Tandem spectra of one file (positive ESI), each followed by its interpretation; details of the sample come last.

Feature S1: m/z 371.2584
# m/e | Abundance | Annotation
105.070 | 19.6 | C8H9+
121.102 | 16.6 | C9H13+
131.086 | 19.5 | C10H11+
133.102 | 32.8 | C10H13+
135.120 | 15.2 | 
143.085 | 30.6 | C11H11+
145.101 | 43.2 | C11H13+
147.116 | 25.2 | C11H15+
157.102 | 48.6 | C12H13+
159.118 | 58.2 | C12H15+
161.132 | 16.5 | C12H17+
169.101 | 23.9 | C13H13+
171.117 | 28.1 | C13H15+
173.132 | 19.4 | C13H17+
183.117 | 31.5 | C14H15+
185.133 | 30.8 | C14H17+
197.132 | 53.1 | C15H17+
211.148 | 53.8 | C16H19+
213.164 | 56.1 | C16H21+
225.164 | 31.0 | C17H21+
237.164 | 20.5 | C18H21+
245.155 | 15.4 | 
252.186 | 27.9 | 
311.202 | 17.1 | C21H27O2+
335.235 | 17.0 | 
353.247 | 100.0 | 
354.249 | 26.5 | 
371.258 | 45.1 | C24H35O3+ (precursor)
What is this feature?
Likely formula C24H38O5 ([M+H-2H2O]+, ion C24H35O3+). Confidence 0.88. Eluted at 5.1 min.

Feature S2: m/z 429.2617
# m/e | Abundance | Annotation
85.028 | 9.4 | C4H5O2+
93.070 | 6.6 | C7H9+
95.085 | 16.0 | C7H11+
97.103 | 10.5 | 
107.086 | 21.6 | C8H11+
109.103 | 22.3 | 
121.101 | 41.3 | C9H13+
135.117 | 40.9 | C10H15+
136.119 | 18.1 | 
137.136 | 6.4 | 
141.127 | 12.4 | C9H17O+
144.103 | 10.3 | 
145.045 | 6.8 | 
147.115 | 12.5 | 
157.103 | 10.5 | 
159.112 | 6.5 | 
191.179 | 36.0 | C14H23+
209.189 | 36.5 | 
227.093 | 7.1 | 
229.157 | 7.0 | C14H22NaO+
252.186 | 7.2 | 
255.206 | 7.6 | 
269.190 | 8.0 | C19H25O+
335.215 | 6.3 | 
353.236 | 28.7 | 
355.248 | 9.0 | C20H35O5+
427.247 | 12.3 | 
429.259 | 100.0 | C24H38NaO5+ (precursor)
What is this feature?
Likely formula C24H38O5 ([M+Na]+, ion C24H38NaO5+). This scan alone may not settle the call. Confidence 0.89. Eluted at 5.4 min.
Chance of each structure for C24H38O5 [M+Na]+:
- 3-alpha-7-beta-12-keto, CC(CCC(=O)O)C1CCC2C3C(O)CC4CC(O)CCC4(C)C3CC(=O)C12C: 0.05
- 3alpha,9alpha-Dihydroxy-11-oxo-5beta-cholan-24-oic Acid, CC(CCC(=O)O)C1CCC2C3CCC4CC(O)CCC4(C)C3(O)C(=O)CC12C: 0.04
- CC(CCC(=O)O)C1CCC2C3C(O)CC4CC(O)CCC4(C)C3C(=O)CC12C: 0.03
- something else: 0.88

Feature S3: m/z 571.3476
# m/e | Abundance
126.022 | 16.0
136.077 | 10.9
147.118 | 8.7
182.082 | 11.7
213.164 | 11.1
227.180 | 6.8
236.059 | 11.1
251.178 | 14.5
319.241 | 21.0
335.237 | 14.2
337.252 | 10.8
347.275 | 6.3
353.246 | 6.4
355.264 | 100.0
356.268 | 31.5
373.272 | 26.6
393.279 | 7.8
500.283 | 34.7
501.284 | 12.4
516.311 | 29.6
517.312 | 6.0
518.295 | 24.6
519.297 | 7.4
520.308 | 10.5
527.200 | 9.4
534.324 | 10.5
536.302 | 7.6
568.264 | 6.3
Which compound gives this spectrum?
Composition C30H51O10+; not identified further. This scan alone may not settle the call. Much of the strong signal is not assigned to this ion. Eluted at 5.2 min.

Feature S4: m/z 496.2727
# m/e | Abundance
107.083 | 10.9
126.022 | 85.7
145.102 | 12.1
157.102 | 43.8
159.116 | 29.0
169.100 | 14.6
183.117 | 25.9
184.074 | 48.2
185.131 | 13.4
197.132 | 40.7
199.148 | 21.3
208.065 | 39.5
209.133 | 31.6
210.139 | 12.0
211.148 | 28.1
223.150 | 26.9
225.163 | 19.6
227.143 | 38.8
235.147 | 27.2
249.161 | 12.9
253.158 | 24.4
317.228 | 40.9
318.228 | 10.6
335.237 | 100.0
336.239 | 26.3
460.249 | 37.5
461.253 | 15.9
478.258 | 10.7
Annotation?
Formula: undetermined. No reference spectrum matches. Eluted at 4.5 min.

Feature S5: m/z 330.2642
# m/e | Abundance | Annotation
71.086 | 1.5 | 
81.035 | 3.8 | 
81.072 | 2.3 | 
85.029 | 100.0 | C4H5O2+
86.032 | 5.0 | 
95.085 | 2.8 | 
97.026 | 1.9 | 
109.028 | 9.6 | C6H5O2+
109.101 | 1.8 | 
127.040 | 15.9 | C6H7O3+
129.076 | 1.8 | 
144.102 | 12.2 | C7H14NO2+
169.050 | 2.1 | 
169.159 | 7.9 | C11H21O+
187.171 | 1.4 | 
208.096 | 1.4 | 
215.104 | 2.8 | 
227.120 | 2.8 | 
229.107 | 1.5 | 
238.107 | 3.4 | 
247.062 | 1.6 | 
268.118 | 6.7 | 
269.130 | 3.1 | 
271.192 | 9.0 | 
330.264 | 21.8 | C18H36NO4+ (precursor)
Which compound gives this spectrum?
Likely the lipid CAR 11:0 (C18H35NO4, [M+H]+). Confidence 0.82. Eluted at 5.5 min.

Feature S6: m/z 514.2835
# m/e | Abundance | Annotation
126.022 | 26.3 | C2H8NO3S+
157.102 | 7.1 | C12H13+
183.116 | 7.4 | C14H15+
185.133 | 6.5 | C14H17+
199.148 | 13.7 | C15H19+
208.064 | 14.4 | C7H14NO4S+ (piece *C(C)CCC(=O)NCCS(=O)(=O)O)
209.133 | 12.7 | C16H17+
211.148 | 7.0 | C16H19+
223.148 | 7.6 | C17H19+
225.164 | 10.4 | C17H21+
227.144 | 31.2 | C16H19O+
235.148 | 11.3 | C18H19+
253.159 | 18.9 | C18H21O+
307.242 | 9.4 | C23H31+
317.227 | 33.0 | C24H29+
318.231 | 8.8 | 
335.237 | 100.0 | C24H31O+
336.241 | 29.0 | 
337.249 | 7.5 | 
353.248 | 42.4 | C24H33O2+
354.250 | 11.9 | 
371.258 | 6.9 | C24H35O3+
460.252 | 32.6 | C26H38NO4S+
461.253 | 11.3 | 
462.263 | 9.4 | 
478.262 | 27.8 | C26H40NO5S+
479.265 | 9.0 | 
496.271 | 9.5 | 
What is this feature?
[M+H]+ of C26H43NO7S, probably 7-oxo-taurodeoxycholate, CC(CCC(=O)NCCS(=O)(=O)O)C1CCC2C3C(=O)CC4CC(O)CCC4(C)C3CC(O)C12C. Confidence 0.70. Eluted at 4.6 min.
Chance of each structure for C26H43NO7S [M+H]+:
- 7-oxo-taurodeoxycholate, CC(CCC(=O)NCCS(=O)(=O)O)C1CCC2C3C(=O)CC4CC(O)CCC4(C)C3CC(O)C12C: 0.70
- something else: 0.30

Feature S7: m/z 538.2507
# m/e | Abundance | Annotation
445.222 | 0.6 | 
502.229 | 14.4 | 
502.335 | 0.6 | 
503.239 | 4.2 | C30H31F2N3O2+•
504.230 | 0.5 | 
504.281 | 0.7 | 
520.242 | 21.2 | C30H32F2N3O3+
521.245 | 6.0 | 
522.241 | 2.1 | 
524.227 | 0.7 | 
535.365 | 0.6 | 
536.229 | 0.7 | 
538.251 | 100.0 | C30H34F2N3O4+ (precursor)
Identity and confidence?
Tentative composition C30H34F2N3O4+. This scan alone may not settle the call. Confidence 0.70. Eluted at 5.5 min.
Chance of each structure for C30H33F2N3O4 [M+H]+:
- CC(C)(O)c1ccc(CN2CCC(c3ccc4ncc(C5CCC(=O)NC5=O)cc4c3F)C(C)(O)C2)cc1F: 0.14
- Cc1cccc(C(F)F)c1Oc1ccc(C(C)(C)O)cc1-c1cn(C)c(=O)c2[nH]c(C(=O)NC(C)(C)C)cc12: 0.04
- something else: 0.82

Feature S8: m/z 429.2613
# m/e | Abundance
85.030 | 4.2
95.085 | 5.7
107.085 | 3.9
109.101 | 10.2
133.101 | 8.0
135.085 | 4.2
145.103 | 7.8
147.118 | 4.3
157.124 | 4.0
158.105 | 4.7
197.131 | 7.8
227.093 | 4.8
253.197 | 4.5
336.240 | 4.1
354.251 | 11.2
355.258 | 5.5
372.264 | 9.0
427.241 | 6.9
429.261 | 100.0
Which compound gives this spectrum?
Composition C24H38NaO5+; not identified further. This scan alone may not settle the call. Eluted at 5.4 min.

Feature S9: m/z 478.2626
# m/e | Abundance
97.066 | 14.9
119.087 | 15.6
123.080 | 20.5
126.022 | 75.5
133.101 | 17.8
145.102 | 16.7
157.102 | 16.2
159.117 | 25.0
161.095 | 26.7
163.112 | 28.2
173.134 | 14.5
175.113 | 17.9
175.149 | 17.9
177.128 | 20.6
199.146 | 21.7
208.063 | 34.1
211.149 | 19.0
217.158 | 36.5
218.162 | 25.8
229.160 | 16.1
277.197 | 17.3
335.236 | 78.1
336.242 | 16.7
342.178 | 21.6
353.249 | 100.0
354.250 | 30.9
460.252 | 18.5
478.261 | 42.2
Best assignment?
Likely formula C26H39NO5S ([M+H]+, ion C26H40NO5S+). Eluted at 5.6 min.

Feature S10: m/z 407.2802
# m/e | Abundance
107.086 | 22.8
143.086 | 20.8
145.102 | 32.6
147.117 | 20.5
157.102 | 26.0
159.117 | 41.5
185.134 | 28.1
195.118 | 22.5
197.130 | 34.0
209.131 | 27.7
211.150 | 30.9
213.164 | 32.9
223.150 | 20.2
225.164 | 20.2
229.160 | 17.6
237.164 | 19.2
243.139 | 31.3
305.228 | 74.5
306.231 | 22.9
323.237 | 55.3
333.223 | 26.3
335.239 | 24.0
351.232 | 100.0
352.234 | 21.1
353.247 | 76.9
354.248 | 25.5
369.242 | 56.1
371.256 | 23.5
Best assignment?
Composition C24H39O5+; not identified further. Eluted at 5.1 min.

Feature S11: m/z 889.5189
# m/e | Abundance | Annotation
187.059 | 8.4 | 
199.179 | 6.0 | 
227.175 | 18.9 | C12H23N2O2+
271.063 | 13.6 | 
302.149 | 46.7 | C14H18N6O2+•
303.152 | 10.9 | 
326.243 | 18.6 | C17H32N3O3+
376.224 | 6.1 | C20H30N3O4+
425.310 | 14.1 | 
464.284 | 45.8 | C18H38N7O7+
465.213 | 15.6 | 
465.285 | 14.7 | 
475.290 | 8.0 | C24H43O9+
489.309 | 8.7 | 
502.230 | 19.8 | C24H32N5O7+
504.275 | 9.8 | C31H38NO5+
520.239 | 43.8 | C22H32N8O7+•
521.242 | 10.8 | 
526.257 | 11.1 | 
538.251 | 100.0 | C24H36N5O9+
539.254 | 29.3 | 
540.250 | 7.6 | C32H34N3O5+
556.259 | 7.7 | 
560.386 | 9.3 | C35H50N3O3+
588.377 | 12.7 | C31H50N5O6+
589.382 | 5.9 | 
790.296 | 21.1 | 
791.297 | 8.0 | 
Identity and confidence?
[M+H]+ of C47H68N8O9; a weak lead is CC(C)CC(N)C(=O)NC(CC(C)C)C(=O)NC(C(=O)NC(C(=O)NC(Cc1ccc(O)cc1)C(=O)N1CCCC1C(=O)NC(Cc1c[nH]c2ccccc12)C(=O)O)C(C)C)C(C)C or something close to it. This scan alone may not settle the call. Confidence 0.60. Eluted at 4.9 min.
Chance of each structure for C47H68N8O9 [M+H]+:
- CC(C)CC(N)C(=O)NC(CC(C)C)C(=O)NC(C(=O)NC(C(=O)NC(Cc1ccc(O)cc1)C(=O)N1CCCC1C(=O)NC(Cc1c[nH]c2ccccc12)C(=O)O)C(C)C)C(C)C: 0.60
- something else: 0.40

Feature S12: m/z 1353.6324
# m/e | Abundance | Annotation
109.029 | 40.4 | C6H5O2+
127.039 | 28.0 | C6H7O3+
141.019 | 14.9 | C6H5O4+
145.050 | 11.3 | C6H9O4+
159.029 | 8.4 | C6H7O5+
163.060 | 25.4 | C6H11O5+
169.049 | 100.0 | C8H9O4+
170.052 | 8.0 | 
177.040 | 6.2 | C6H9O6+
187.060 | 56.2 | C8H11O5+
219.173 | 5.6 | 
229.072 | 11.4 | 
241.072 | 5.9 | C11H13O6+
247.082 | 95.2 | C10H15O7+
248.084 | 8.2 | 
283.082 | 7.1 | C13H15O7+
301.091 | 5.6 | C13H17O8+
361.114 | 7.9 | C15H21O10+
379.122 | 15.9 | 
421.346 | 42.5 | C30H45O+
422.352 | 15.7 | 
439.357 | 67.1 | C30H47O2+
440.362 | 20.6 | 
457.368 | 50.7 | C30H49O3+
458.372 | 15.2 | 
597.380 | 8.1 | 
615.390 | 13.1 | 
633.401 | 6.7 | 
Identity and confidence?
Likely formula C63H100O31 ([M+H]+, ion C63H101O31+). Class: Organooxygen compounds. Confidence 0.89. Eluted at 4.8 min.
Chance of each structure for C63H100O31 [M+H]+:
- CC(=O)OCC1OC(OC2C(O)COC(OC3C(O)C(C)(C)CC4C5=CCC6C7(C)CCC(OC8OC(C(=O)O)C(O)C(O)C8OC8OC(CO)C(O)C(O)C8OC8OC(CO)C(O)C(O)C8O)C(C)(CO)C7CCC6(C)C5(C)CCC43C)C2O)C(O)C(O)C1OC(C)=O (in silico): 0.07
- CC(=O)OCC1OC(OC2C(O)COC(OC3C(O)C(C)(C)CC4C5=CCC6C7(C)CCC(OC8OC(C(=O)O)C(O)C(O)C8OC8OC(CO)C(O)C(O)C8OC8OC(CO)C(O)C(O)C8O)C(C)(CO)C7CCC6(C)C5(C)CCC43C)C2O)C(O)C(OC(C)=O)C1O (in silico): 0.05
- something else: 0.88

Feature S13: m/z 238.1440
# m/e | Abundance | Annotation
94.064 | 2.5 | 
107.073 | 2.8 | 
109.065 | 11.7 | C7H9O+
119.085 | 5.8 | C9H11+
136.112 | 24.4 | C9H14N+
137.098 | 5.1 | 
148.076 | 14.6 | C9H10NO+
149.078 | 2.9 | 
150.095 | 2.1 | 
150.131 | 2.3 | 
163.101 | 2.7 | 
178.123 | 100.0 | C11H16NO+
179.126 | 8.5 | 
238.142 | 11.5 | C13H20NO3+ (precursor)
What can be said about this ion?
Likely formula C13H19NO3 ([M+H]+, ion C13H20NO3+). Confidence 0.86. Eluted at 5.4 min.

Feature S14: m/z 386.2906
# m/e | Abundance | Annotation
67.056 | 7.6 | 
81.071 | 19.4 | C6H9+
83.086 | 10.5 | C6H11+
85.029 | 10.1 | C4H5O2+
93.072 | 4.6 | 
95.087 | 78.8 | C7H11+
96.088 | 8.0 | 
97.101 | 4.8 | C7H13+
99.079 | 3.6 | 
107.085 | 3.4 | C8H11+
109.102 | 65.1 | C8H13+
123.116 | 17.5 | C9H15+
133.104 | 2.7 | 
144.103 | 17.6 | C7H14NO2+
145.051 | 6.1 | 
145.101 | 7.7 | C11H13+
147.118 | 3.8 | C11H15+
159.118 | 3.4 | 
165.165 | 22.2 | C12H21+
166.169 | 3.1 | 
173.135 | 2.7 | 
183.175 | 39.6 | C12H23O+
184.179 | 4.0 | 
189.163 | 3.5 | 
207.171 | 3.2 | 
327.218 | 4.8 | C18H31O5+
353.250 | 3.7 | 
386.290 | 100.0 | C21H40NO5+ (precursor)
Which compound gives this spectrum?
Likely formula C21H39NO5 ([M+H]+, ion C21H40NO5+). Confidence 0.84. Eluted at 5.7 min.

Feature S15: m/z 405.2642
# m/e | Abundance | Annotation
97.065 | 21.7 | C6H9O+
119.086 | 11.6 | C9H11+
133.102 | 16.7 | C10H13+
145.101 | 16.0 | C11H13+
159.115 | 13.4 | 
171.116 | 19.7 | C13H15+
175.113 | 15.6 | C12H15O+
183.117 | 18.7 | C14H15+
185.134 | 29.2 | C14H17+
195.116 | 12.4 | 
199.146 | 15.3 | 
209.132 | 38.8 | C16H17+
211.148 | 22.7 | C16H19+
213.128 | 20.3 | C15H17O+
213.164 | 11.9 | C16H21+
223.146 | 11.5 | 
227.141 | 35.5 | 
239.145 | 13.5 | 
241.160 | 41.1 | 
253.161 | 13.5 | 
268.183 | 53.5 | C19H24O+•
293.193 | 13.8 | 
311.199 | 17.3 | 
333.218 | 22.9 | 
351.230 | 53.0 | 
369.243 | 100.0 | C24H33O3+
370.248 | 33.1 | 
405.262 | 29.3 | C24H37O5+ (precursor)
What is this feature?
Likely formula C24H36O5 ([M+H]+, ion C24H37O5+). Confidence 0.90. Eluted at 5.2 min.
Chance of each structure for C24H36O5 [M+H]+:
- 7alpha,12alpha-dihydroxy-3-oxochol-4-en-24-oate, CC(CCC(=O)O)C1CCC2C3C(O)CC4=CC(=O)CCC4(C)C3CC(O)C12C: 0.44
- 3alpha,12alpha-Dihydroxy-6-oxo-5beta-chol-7-en-24-oic Acid, CC(CCC(=O)O)C1CCC2C3=CC(=O)C4CC(O)CCC4(C)C3CC(O)C21C: 0.16
- something else: 0.40

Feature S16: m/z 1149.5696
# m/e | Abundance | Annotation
97.028 | 6.7 | C5H5O2+
109.028 | 6.3 | C6H5O2+
127.041 | 19.6 | 
141.018 | 7.1 | C6H5O4+
145.050 | 12.4 | C6H9O4+
163.065 | 6.2 | 
169.050 | 10.2 | C8H9O4+
173.091 | 5.3 | 
187.061 | 25.6 | C8H11O5+
205.070 | 100.0 | C8H13O6+
205.160 | 7.1 | C14H21O+
206.072 | 5.7 | 
241.071 | 10.3 | C11H13O6+
247.085 | 5.1 | 
283.082 | 7.5 | C13H15O7+
319.103 | 8.2 | C13H19O9+
337.110 | 13.5 | 
421.347 | 37.3 | C30H45O+
422.351 | 5.9 | 
439.357 | 68.8 | C30H47O2+
440.358 | 19.1 | 
457.366 | 17.2 | 
458.374 | 5.1 | 
478.264 | 6.6 | 
558.244 | 5.5 | 
571.401 | 7.6 | 
597.380 | 5.3 | 
615.389 | 7.0 | 
Identity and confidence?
[M+H]+ of C55H88O25; a weak lead is CC(=O)OC1C(OC2OC(C)C(O)C(O)C2O)C(C)(C)CC2C3=CCC4C5(C)CCC(OC6OC(C(=O)O)C(O)C(OC7OC(CO)C(O)C7O)C6OC6OC(CO)C(O)C(O)C6O)C(C)(C)C5CCC4(C)C3(C)CC(O)C21CO or something close to it. Confidence 0.51. Eluted at 4.7 min.

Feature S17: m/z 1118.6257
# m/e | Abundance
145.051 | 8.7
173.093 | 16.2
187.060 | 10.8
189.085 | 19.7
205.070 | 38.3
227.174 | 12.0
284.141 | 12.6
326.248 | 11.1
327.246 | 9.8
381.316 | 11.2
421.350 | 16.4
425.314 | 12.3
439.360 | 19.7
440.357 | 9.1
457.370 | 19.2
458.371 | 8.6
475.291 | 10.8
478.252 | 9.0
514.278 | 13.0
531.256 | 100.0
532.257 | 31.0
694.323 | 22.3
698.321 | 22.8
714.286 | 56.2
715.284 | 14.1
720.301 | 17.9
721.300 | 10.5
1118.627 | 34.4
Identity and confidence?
By mass alone: 173.093 C7H13N2O3+, 145.051 C7H5N4+. Formula: undetermined. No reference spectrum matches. Eluted at 4.6 min.

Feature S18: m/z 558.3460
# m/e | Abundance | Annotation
126.022 | 16.3 | C2H8NO3S+
133.102 | 4.9 | C10H13+
145.101 | 15.8 | C11H13+
159.117 | 9.6 | C12H15+
161.133 | 4.7 | C12H17+
171.118 | 4.1 | C13H15+
187.148 | 4.2 | C14H19+
213.163 | 8.3 | C16H21+
214.169 | 4.1 | 
227.180 | 13.2 | C17H23+
239.180 | 4.6 | C18H23+
241.196 | 11.7 | C18H25+
248.094 | 4.2 | 
250.111 | 13.4 | C10H20NO4S+
253.195 | 16.6 | C19H25+
255.212 | 7.9 | C19H27+
281.226 | 6.3 | C21H29+
379.300 | 36.8 | C27H39O+
380.305 | 13.1 | 
502.297 | 31.9 | C26H46O7S+•
503.300 | 9.0 | 
504.313 | 100.0 | 
505.317 | 29.4 | 
506.312 | 6.3 | 
516.209 | 22.0 | 
517.213 | 6.7 | 
534.221 | 34.2 | 
535.224 | 11.8 | 
What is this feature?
Likely formula C29H51NO7S ([M+H]+, ion C29H52NO7S+). Confidence 0.90. Eluted at 5.5 min.
Chance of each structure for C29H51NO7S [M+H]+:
- CC(CCCC(C)C1CCC2C3C(O)CC4CC(O)CCC4(C)C3CC(O)C12C)C(=O)NCCS(=O)(=O)O: 0.44
- something else: 0.56

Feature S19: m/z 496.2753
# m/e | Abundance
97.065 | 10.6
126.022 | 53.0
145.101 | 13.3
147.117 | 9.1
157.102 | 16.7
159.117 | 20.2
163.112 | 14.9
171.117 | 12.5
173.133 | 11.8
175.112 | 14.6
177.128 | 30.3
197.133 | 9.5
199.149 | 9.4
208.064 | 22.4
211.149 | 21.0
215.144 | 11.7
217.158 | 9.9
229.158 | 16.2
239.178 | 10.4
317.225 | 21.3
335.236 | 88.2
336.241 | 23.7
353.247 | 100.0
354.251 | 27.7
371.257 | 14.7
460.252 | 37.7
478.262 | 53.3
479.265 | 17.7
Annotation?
By mass alone: 173.133 C13H17+, 171.117 C13H15+, 163.112 C11H15O+, 159.117 C12H15+, 147.117 C11H15+, 145.101 C11H13+, 97.065 C6H9O+. Formula: undetermined. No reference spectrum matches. Eluted at 4.7 min.

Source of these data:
Organism: Acinonyx jubatus
Instrument: maXis
This injection: material: feces; method: C18 positive ESI maXis; time: Pre-transition; health: healthy; treatment: diet change to new meat diet
Study: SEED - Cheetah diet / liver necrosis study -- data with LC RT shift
